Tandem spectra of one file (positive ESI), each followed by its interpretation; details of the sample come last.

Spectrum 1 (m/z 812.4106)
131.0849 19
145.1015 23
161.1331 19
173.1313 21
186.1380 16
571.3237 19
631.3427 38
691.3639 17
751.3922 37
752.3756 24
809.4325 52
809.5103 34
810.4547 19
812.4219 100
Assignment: Tentative composition C39H64NaO16+. What was isolated is the M+1 isotope of that ion. It comes off at 6.7 min.

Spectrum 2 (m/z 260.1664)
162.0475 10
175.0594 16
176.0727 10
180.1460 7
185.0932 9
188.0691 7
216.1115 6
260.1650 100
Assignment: Tentative composition C16H22NO2+. This scan alone may not settle the call. It comes off at 7.2 min.

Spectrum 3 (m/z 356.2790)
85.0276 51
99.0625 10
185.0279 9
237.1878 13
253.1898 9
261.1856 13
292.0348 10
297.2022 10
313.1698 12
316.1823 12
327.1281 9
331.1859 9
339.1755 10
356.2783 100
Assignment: Tentative composition C20H38NO4+. It comes off at 5.3 min.

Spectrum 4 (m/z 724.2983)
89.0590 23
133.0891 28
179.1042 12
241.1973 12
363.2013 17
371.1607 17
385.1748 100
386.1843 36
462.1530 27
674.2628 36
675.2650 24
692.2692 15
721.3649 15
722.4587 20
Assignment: Mass differences fit CH4O to 692.2692. Fragments with one fitting formula: 89.0590 C4H9O2+. Often a marker: 89.0590 (polyethylene glycol unit); isomers are possible. It comes off at 5.9 min.

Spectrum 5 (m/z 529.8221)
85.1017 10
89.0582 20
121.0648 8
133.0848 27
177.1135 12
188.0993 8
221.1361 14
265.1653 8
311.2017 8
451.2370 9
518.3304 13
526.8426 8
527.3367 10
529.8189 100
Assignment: Fragments with one fitting formula: 121.0648 C8H9O+, 85.1017 C6H13+. It comes off at 6.3 min.

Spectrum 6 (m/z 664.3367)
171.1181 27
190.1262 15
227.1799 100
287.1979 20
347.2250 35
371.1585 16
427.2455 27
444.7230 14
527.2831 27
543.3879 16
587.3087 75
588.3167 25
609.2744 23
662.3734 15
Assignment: Not annotated. It comes off at 5.8 min.

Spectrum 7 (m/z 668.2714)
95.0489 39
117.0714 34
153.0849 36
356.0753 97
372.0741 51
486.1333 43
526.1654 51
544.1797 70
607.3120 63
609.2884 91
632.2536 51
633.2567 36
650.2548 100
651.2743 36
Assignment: Unknown. It comes off at 5.7 min.

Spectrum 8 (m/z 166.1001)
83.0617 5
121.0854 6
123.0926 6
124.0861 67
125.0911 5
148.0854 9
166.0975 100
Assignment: Ion C8H12N3O+, likely [M+H]+ of C8H11N3O; structure open. It comes off at 7.5 min.
Fragment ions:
  166.0975: C8H12N3O+ precursor
  148.0854: C8H10N3+
  124.0861: C6H10N3+
Ranked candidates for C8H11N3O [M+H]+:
  N-(2,4-diaminophenyl)acetamide, CC(=O)Nc1ccc(N)cc1N: 0.06
  CC(=O)Nc1ccc(C)c(N)n1 (in silico): 0.05
  CC(=O)Nc1nc(N)ccc1C (in silico): 0.04
  CC(=O)Nc1cc(C)cc(N)n1 (in silico): 0.04
  not listed: 0.81

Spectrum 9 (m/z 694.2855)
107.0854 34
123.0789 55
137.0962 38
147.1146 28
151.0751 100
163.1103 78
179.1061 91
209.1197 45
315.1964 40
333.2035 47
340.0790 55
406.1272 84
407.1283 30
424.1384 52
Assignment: Ion C37H44NO12+, likely [M+H]+ of C37H43NO12; structure open. It comes off at 6.7 min.
Fragment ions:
  424.1384: C23H22NO7+
  406.1272: C23H20NO6+
  340.0790: C18H14NO6+
  333.2035: C20H29O4+
  315.1964: C20H27O3+
  209.1197: C15H15N+•
  179.1061: C11H15O2+
  163.1103: C11H15O+
  151.0751: C9H11O2+
  137.0962: C9H13O+
  107.0854: C8H11+

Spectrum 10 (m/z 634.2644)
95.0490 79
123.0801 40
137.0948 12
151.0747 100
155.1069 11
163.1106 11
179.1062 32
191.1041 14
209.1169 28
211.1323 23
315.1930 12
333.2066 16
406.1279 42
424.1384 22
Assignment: Tentative composition C35H40NO10+. This ion alone may not settle the call. It comes off at 6.1 min.
Fragment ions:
  424.1384: C23H22NO7+
  406.1279: C23H20NO6+
  333.2066: C20H29O4+
  315.1930: C20H27O3+
  211.1323: C12H19O3+
  209.1169: C12H17O3+
  179.1062: C11H15O2+
  163.1106: C11H15O+
  155.1069: C9H15O2+
  151.0747: C9H11O2+
  137.0948: C9H13O+
  123.0801: C8H11O+
  95.0490: C6H7O+

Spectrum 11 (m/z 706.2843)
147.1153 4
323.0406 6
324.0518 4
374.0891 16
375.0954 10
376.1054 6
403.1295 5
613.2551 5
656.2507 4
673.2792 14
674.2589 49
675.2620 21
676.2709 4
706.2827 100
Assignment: Tentative composition C36H45NNaO12+. It comes off at 6.1 min.
Fragment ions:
  706.2827: C36H45NNaO12+ precursor
  676.2709: C35H43NNaO11+
  674.2589: C35H41NNaO11+
  375.0954: C18H17NO8+•
  324.0518: C8H15NNaO11+
  323.0406: C14H11O9+
Ranked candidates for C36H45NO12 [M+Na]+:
  COC1C=COC2(C)Oc3c(C)c(O)c4c(O)c(c(C=O)c(O)c4c3C2=O)NC(=O)C(C)=CC=CC(C)C(O)C(C)C(O)C(C)C(O)C1C: 0.39
  COC1C=COC2(C)Oc3cc(O)c4c(O)c(cc(O)c4c3C2=O)NC(=O)C(C)=CC=CC(C)C(O)C(C)C(O)C(C)C(OC(C)=O)C1C: 0.03
  not listed: 0.58

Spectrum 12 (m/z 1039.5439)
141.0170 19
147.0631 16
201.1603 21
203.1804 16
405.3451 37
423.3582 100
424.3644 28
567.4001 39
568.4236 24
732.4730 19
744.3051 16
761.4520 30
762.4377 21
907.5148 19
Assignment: Ion formula C53H83O20+; adduct and structure open. This scan alone may not settle the call. It comes off at 5.2 min.

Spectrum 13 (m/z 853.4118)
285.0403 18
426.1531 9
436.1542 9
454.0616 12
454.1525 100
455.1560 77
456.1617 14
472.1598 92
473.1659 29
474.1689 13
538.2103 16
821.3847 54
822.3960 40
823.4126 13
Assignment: Tentative composition C45H61N2O14+. Likely class: Naphthofurans. It comes off at 5.4 min.
Fragment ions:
  822.3960: C44H58N2O13+•
  821.3847: C44H57N2O13+
  538.2103: C22H36NO14+
  472.1598: C24H26NO9+
  454.1525: C17H28NO13+
  436.1542: C28H22NO4+
  426.1531: C23H24NO7+
  285.0403: C15H9O6+

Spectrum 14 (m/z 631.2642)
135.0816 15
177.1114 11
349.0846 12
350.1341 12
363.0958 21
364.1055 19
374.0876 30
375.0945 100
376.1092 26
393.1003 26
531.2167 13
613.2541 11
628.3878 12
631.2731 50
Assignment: Mass differences fit H2O to 613.2541. It comes off at 5.4 min.

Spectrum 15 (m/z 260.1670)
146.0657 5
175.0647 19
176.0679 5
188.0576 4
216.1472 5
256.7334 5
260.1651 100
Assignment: Ranked ion formulas (unconfirmed): C13H26NO2S+ (29% of fragment height). It comes off at 8.1 min.

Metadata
Organism or sample type: Homo sapiens
MS platform: maXis
Study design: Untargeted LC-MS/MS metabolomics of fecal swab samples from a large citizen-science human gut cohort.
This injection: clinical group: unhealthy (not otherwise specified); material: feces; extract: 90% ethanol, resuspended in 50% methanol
Dataset: AmericanGut3K dataset
Keywords: Fecal
